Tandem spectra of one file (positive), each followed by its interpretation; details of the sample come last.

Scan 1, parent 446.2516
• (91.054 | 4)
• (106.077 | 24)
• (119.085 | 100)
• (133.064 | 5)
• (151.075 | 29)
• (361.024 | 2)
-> Candidate ion formulas, none certain: C25H36NO6+ 0.83. If C25H36NO6+: assigned ions: 151.075 C9H11O2+, 133.064 C9H9O+, 119.085 C9H11+. RT = 8.2 min

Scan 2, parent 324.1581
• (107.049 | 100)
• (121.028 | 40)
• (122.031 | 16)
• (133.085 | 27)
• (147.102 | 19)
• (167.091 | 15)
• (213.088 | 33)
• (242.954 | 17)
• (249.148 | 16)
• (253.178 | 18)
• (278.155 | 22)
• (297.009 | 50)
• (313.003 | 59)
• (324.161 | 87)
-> Best ion formula, uncertain: C20H22NO3+. RT = 8.3 min

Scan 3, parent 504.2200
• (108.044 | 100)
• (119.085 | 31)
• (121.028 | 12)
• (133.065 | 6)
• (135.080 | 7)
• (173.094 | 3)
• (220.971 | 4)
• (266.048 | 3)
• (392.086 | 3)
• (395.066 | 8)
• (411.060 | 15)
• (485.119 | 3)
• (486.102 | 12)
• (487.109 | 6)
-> Fragments with one fitting formula: 135.080 C9H11O+, 119.085 C9H11+, 108.044 C6H6NO+. RT = 8.4 min

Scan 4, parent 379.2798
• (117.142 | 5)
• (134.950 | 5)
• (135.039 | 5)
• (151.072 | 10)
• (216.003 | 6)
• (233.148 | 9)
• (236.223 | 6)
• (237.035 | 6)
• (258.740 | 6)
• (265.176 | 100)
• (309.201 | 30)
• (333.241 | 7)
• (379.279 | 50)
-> Unknown. RT = 9.2 min

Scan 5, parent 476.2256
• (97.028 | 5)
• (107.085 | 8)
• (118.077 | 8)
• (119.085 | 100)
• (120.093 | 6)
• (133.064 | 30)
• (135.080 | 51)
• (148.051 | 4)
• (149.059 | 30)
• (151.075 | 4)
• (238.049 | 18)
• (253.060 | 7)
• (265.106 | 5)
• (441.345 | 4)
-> Candidate ion formulas, none certain: C25H34NO8+ 0.77. The first would be C25H30O8 as [M+NH4]+. If C25H34NO8+: fragments: 265.106 C14H17O5+, 238.049 C14H8NO3+, 149.059 C9H9O2+, 135.080 C9H11O+, 133.064 C9H9O+, 119.085 C9H11+, 107.085 C8H11+, 97.028 C5H5O2+. RT = 9.4 min

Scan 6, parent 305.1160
• (106.086 | 2)
• (107.049 | 5) = C7H7O+ loss of C13H10O2
• (118.086 | 1)
• (121.028 | 5) = C7H5O2+ loss of C13H12O
• (122.081 | 8)
• (183.080 | 4) = C13H11O+ loss of C7H6O2
• (199.075 | 3) = C13H11O2+ loss of C7H6O
• (211.075 | 52) = C14H11O2+ loss of C6H6O
• (245.150 | 1)
• (256.263 | 9)
• (257.266 | 2)
• (286.273 | 7)
• (287.277 | 1)
• (305.116 | 100) = C20H17O3+ (precursor)
-> C20H17O3+; most likely C20H16O3 as [M+H]+. No structure assigned. Confidence 0.88. RT = 9.4 min.
Chance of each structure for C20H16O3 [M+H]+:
- 0.18 4-[2,2-bis(4-hydroxyphenyl)ethenyl]phenol, Oc1ccc(C=C(c2ccc(O)cc2)c2ccc(O)cc2)cc1
- 0.14 Cc1cc(C(=C2C=CC(=O)C=C2)c2ccc(O)cc2)ccc1O
- 0.68 none of these

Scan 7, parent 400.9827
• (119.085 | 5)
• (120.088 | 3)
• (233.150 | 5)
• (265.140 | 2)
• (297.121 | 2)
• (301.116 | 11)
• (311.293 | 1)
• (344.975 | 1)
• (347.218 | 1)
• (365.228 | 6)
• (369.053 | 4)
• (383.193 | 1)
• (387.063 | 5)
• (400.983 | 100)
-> Fragments with one fitting formula: 119.085 C9H11+. RT = 9.5 min

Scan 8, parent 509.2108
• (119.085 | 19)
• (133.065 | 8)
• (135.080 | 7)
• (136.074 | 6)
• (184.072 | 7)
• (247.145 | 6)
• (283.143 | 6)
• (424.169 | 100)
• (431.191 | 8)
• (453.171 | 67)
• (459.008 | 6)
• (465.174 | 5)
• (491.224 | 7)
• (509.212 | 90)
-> Fragments with one fitting formula: 135.080 C9H11O+, 119.085 C9H11+. RT = 9.6 min

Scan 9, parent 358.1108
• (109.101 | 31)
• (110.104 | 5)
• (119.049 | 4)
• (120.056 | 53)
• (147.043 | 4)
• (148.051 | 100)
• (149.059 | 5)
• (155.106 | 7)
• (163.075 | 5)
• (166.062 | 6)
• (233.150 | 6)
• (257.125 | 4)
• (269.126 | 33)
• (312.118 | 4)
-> Fragments with one fitting formula: 155.106 C9H15O2+, 109.101 C8H13+. RT = 9.6 min

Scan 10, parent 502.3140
• (119.085 | 76) = C9H11+
• (121.065 | 14) = C8H9O+
• (129.054 | 40) = C6H9O3+
• (133.064 | 20) = C9H9O+
• (133.086 | 20)
• (135.080 | 19) = C9H11O+
• (202.083 | 94)
• (203.090 | 76) = C9H15O5+
• (209.116 | 56) = C12H17O3+
• (224.140 | 100) = C13H20O3+•
• (291.194 | 30) = C18H27O3+
• (341.158 | 25)
• (369.153 | 47)
• (426.226 | 16)
-> Best ion formula, uncertain: C29H44NO6+. Confidence 0.61. RT = 9.9 min

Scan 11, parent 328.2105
• (98.984 | 4)
• (139.039 | 17) = C7H7O3+ loss of C10H23NO2
• (149.096 | 3)
• (181.049 | 81)
• (191.106 | 3)
• (199.059 | 100) = C9H11O5+ loss of C8H19N
• (209.116 | 28) = C12H17O3+ loss of C5H13NO2
• (223.205 | 10) = C15H27O+ loss of C2H3NO4
• (237.111 | 3)
• (265.179 | 11) = C16H25O3+ loss of CH5NO2
• (293.173 | 3)
• (309.183 | 2)
• (310.148 | 4)
• (310.187 | 9)
-> C17H30NO5+; most likely C17H26O5 as [M+NH4]+. No structure assigned. Confidence 0.88. RT = 10.1 min

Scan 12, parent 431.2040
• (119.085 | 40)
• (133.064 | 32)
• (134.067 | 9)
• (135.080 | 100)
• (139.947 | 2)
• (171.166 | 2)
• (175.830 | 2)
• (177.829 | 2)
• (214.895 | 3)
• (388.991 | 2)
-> Candidate ion formulas, none certain: C24H31O7+ 0.73. The first would be C24H30O7 as [M+H]+. If C24H31O7+: fragments: 135.080 C9H11O+, 133.064 C9H9O+, 119.085 C9H11+. RT = 10.2 min

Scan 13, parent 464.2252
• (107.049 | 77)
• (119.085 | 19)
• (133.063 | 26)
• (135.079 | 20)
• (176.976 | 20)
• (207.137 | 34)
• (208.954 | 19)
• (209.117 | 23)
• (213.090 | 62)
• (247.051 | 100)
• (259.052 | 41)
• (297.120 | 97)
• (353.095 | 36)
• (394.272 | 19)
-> Best ion formula, uncertain: C24H34NO8+. Another ion of the same compound would help confirm this. RT = 10.2 min

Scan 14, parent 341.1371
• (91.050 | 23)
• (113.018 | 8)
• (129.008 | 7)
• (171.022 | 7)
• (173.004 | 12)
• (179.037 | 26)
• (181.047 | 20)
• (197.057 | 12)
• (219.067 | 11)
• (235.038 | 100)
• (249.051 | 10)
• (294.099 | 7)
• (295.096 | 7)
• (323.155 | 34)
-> The ion is C20H21O5+. A better scan would help confirm this. Much of the strong signal is not assigned to this ion. RT = 10.3 min

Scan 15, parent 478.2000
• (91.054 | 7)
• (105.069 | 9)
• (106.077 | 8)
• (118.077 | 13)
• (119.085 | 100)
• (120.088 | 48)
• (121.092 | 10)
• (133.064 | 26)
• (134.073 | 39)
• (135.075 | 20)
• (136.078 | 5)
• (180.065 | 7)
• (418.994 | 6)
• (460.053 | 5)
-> Fragments with one fitting formula: 119.085 C9H11+, 105.069 C8H9+, 91.054 C7H7+. RT = 10.3 min

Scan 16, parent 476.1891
• (91.054 | 4)
• (105.070 | 6) = C8H9+
• (106.077 | 8)
• (117.069 | 3)
• (118.077 | 13) = C9H10+•
• (119.085 | 100) = C9H11+
• (120.093 | 2)
• (133.064 | 17) = C9H9O+
• (134.072 | 36) = C9H10O+•
• (135.080 | 6) = C9H11O+
• (180.065 | 7) = C9H10NO3+
-> Best ion formula, uncertain: C24H30NO9+. A better scan would help confirm this. Confidence 0.78. RT = 10.4 min

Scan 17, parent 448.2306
• (113.059 | 5) = C6H9O2+
• (119.085 | 2)
• (173.080 | 2)
• (203.106 | 10) = C13H15O2+
• (259.168 | 100) = C17H23O2+ loss of C7H11NO5
• (337.022 | 5)
• (393.083 | 3)
-> Best ion formula, uncertain: C24H34NO7+. Confidence 0.51. RT = 10.4 min

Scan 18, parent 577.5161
• (123.043 | 6) = C7H7O2+
• (135.046 | 7)
• (137.080 | 7) = C5H13O4+
• (149.050 | 8)
• (151.159 | 7)
• (237.167 | 13)
• (239.174 | 52)
• (247.211 | 20)
• (265.216 | 100) = C17H29O2+
• (321.241 | 24) = C20H33O3+
• (503.481 | 24) = C34H63O2+ loss of C3H6O2
• (542.296 | 11)
• (559.234 | 29)
• (560.264 | 20)
-> Best ion formula, uncertain: C37H69O4+. Confidence 0.53. RT = 10.4 min

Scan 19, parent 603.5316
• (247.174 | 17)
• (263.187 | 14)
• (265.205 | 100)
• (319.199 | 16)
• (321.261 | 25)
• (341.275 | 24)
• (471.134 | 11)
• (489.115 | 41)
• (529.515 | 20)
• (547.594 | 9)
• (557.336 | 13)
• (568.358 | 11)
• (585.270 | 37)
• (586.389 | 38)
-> The ion is C39H71O4+. A better scan would help confirm this. Much of the strong signal is not assigned to this ion. RT = 10.5 min

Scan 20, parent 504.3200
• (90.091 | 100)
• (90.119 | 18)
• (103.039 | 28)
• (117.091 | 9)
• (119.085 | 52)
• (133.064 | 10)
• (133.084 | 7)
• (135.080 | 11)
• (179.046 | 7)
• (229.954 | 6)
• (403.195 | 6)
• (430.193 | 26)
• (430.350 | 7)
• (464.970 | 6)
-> Candidate ion formulas, none certain: C31H42N3O3+ 0.22. Fragments with one fitting formula: 135.080 C9H11O+, 119.085 C9H11+, 117.091 C6H13O2+, 103.039 C4H7O3+, 90.091 C4H12NO+. RT = 10.6 min

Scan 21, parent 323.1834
• (101.059 | 5) = C5H9O2+
• (107.049 | 3) = C7H7O+
• (149.059 | 10) = C9H9O2+ loss of C9H18O3
• (161.080 | 15) = C7H13O4+ loss of C11H14O
• (163.085 | 3)
• (163.111 | 57) = C11H15O+ loss of C7H12O4
• (163.138 | 4)
• (267.122 | 18) = C14H19O5+ loss of C4H8
• (323.184 | 100) = C18H27O5+ (precursor)
-> Best ion formula, uncertain: C18H27O5+. Confidence 0.60. RT = 10.7 min.
Chance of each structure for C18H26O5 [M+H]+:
- 0.14 CC(C)(C)c1cc(CCC(=O)OCC2(CO)COC2)ccc1O (in silico)
- 0.86 none of these

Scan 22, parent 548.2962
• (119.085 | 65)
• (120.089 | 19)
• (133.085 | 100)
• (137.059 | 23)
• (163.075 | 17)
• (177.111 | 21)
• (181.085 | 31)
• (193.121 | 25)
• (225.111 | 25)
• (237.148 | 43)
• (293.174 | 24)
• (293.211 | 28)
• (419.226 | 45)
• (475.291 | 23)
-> Fragments with one fitting formula: 133.085 C6H13O3+, 119.085 C9H11+. Often a marker: 133.085 (polyethylene glycol unit); isomers are possible. RT = 10.7 min

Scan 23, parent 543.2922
• (101.059 | 4)
• (107.049 | 4)
• (111.044 | 7) = C6H7O2+
• (129.054 | 3)
• (135.080 | 100) = C9H11O+
• (173.095 | 89) = C12H13O+
• (209.116 | 48) = C12H17O3+
-> Best ion formula, uncertain: C31H43O8+. Confidence 0.70. RT = 11.0 min

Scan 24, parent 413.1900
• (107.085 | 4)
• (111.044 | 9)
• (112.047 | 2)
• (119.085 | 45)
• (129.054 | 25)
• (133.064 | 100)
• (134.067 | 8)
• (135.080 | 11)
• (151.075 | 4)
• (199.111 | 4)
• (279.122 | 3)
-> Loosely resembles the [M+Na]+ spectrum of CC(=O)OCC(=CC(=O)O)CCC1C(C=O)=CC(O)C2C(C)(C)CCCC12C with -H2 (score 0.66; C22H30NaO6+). Candidate ion formulas, none certain: C19H29N2O8+ 0.75. If C19H29N2O8+: main product ions: 151.075 C9H11O2+, 135.080 C9H11O+, 133.064 C9H9O+, 129.054 C6H9O3+, 119.085 C9H11+, 111.044 C6H7O2+. RT = 11.2 min

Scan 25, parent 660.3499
• (95.086 | 3)
• (101.060 | 6) = C5H9O2+
• (135.080 | 98) = C9H11O+
• (165.166 | 2)
• (167.967 | 3)
• (173.095 | 51) = C12H13O+
• (191.106 | 92) = C12H15O2+ from *C(C)(C)c1ccc(OCC2CO2)cc1
• (209.116 | 100) = C12H17O3+ from *C(C)(C)c1ccc(OCC(O)CO)cc1
• (211.803 | 3)
• (325.179 | 38) = C21H25O3+
• (341.378 | 2)
• (475.245 | 30) = C30H35O5+ loss of C9H15NO3
• (493.256 | 36) = C30H37O6+ loss of C9H13NO2
• (555.917 | 3)
-> Likely CC(C)(c1ccc(OCC(O)CO)cc1)c1ccc(OCC(O)COc2ccc(C(C)(C)c3ccc(OCC4CO4)cc3)cc2)cc1 (C39H46O8, [M+NH4]+). Likely class: Benzene and substituted derivatives. Confidence 0.77. RT = 11.6 min.
Chance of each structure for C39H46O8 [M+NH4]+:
- 0.77 CC(C)(c1ccc(OCC(O)CO)cc1)c1ccc(OCC(O)COc2ccc(C(C)(C)c3ccc(OCC4CO4)cc3)cc2)cc1
- 0.23 none of these

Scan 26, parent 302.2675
• (102.055 | 2) = C4H8NO2+
• (106.086 | 1)
• (116.070 | 1)
• (120.065 | 24) = C4H10NO3+ loss of C13H26
• (197.189 | 14) = C13H25O+ loss of C4H11NO2
• (256.178 | 1)
• (256.263 | 10) = C16H34NO+ loss of CH2O2
• (284.172 | 1)
• (284.258 | 2) = C17H34NO2+ loss of H2O
• (302.268 | 100) = C17H36NO3+ (precursor)
-> Tentatively CCCCCCCCCCCCCNC(C(=O)O)C(C)O or a related isomer (C17H35NO3, [M+H]+). Likely class: Carboxylic acids and derivatives. Confidence 0.68. RT = 11.7 min.
Chance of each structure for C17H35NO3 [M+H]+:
- 0.68 CCCCCCCCCCCCCNC(C(=O)O)C(C)O
- 0.05 CCCCCCCCCCCC(C)NC(C(=O)O)C(C)O (in silico)
- 0.27 none of these

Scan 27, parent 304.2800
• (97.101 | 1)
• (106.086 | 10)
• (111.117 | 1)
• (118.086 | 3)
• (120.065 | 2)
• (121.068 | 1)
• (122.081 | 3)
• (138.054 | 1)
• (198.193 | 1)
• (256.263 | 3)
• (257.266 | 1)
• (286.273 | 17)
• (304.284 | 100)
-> Fragments with one fitting formula: 97.101 C7H13+. RT = 11.7 min

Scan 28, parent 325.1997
• (123.044 | 2)
• (133.064 | 3)
• (181.049 | 2)
• (209.117 | 43) = C12H17O3+ loss of C6H12O2
• (237.111 | 100) = C13H17O4+ loss of C5H12O
• (251.127 | 3)
• (269.138 | 19) = C14H21O5+ loss of C4H8
• (293.174 | 6) = C17H25O4+ loss of CH4O
• (307.168 | 3)
-> Best ion formula, uncertain: C18H29O5+. A better scan would help confirm this. Confidence 0.82. RT = 11.7 min

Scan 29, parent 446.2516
• (107.049 | 10) = C7H7O+
• (119.085 | 100) = C9H11+
• (133.065 | 21) = C9H9O+
• (135.080 | 27) = C9H11O+
• (202.962 | 11)
• (220.972 | 16)
• (233.150 | 15)
• (283.123 | 13)
• (299.124 | 9)
• (335.164 | 16) = C22H23O3+ loss of C3H13NO3
• (342.017 | 11)
• (350.128 | 13)
• (360.028 | 17)
• (390.046 | 7)
-> Best ion formula, uncertain: C25H36NO6+. Confidence 0.65. RT = 11.8 min

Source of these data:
Organism: Homo sapiens
Mass spectrometer: LTQ Orbitrap Velos
Preparation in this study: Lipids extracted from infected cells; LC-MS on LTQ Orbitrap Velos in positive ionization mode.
Study design: Lipidomics of human 2B4 cells mock-infected or infected with icSARS-CoV or the icSARS-CoV delta ORF6 mutant at MOI 5. Cells were harvested over a time course from 0 to 72 h post-infection, with replicates per group.
Dose: MOI 5
Strain: 2B4
Method: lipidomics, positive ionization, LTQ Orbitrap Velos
Material: cells
Time: 60 h post-infection
Treatment: mock infection
Study: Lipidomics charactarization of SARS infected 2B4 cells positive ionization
Keywords: proteomics
